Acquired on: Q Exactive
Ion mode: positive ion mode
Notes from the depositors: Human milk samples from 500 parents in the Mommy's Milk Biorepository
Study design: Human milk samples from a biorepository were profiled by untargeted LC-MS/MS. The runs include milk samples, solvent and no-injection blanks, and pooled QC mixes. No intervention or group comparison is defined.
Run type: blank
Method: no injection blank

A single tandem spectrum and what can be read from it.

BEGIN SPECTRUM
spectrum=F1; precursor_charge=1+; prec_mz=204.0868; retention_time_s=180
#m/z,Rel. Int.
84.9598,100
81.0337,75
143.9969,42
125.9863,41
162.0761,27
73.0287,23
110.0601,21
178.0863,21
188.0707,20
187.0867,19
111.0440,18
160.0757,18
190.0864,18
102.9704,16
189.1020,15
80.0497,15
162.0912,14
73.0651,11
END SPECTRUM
Best ion formula, uncertain: C8H14NO5+. Much of the strong signal is not assigned to this ion.
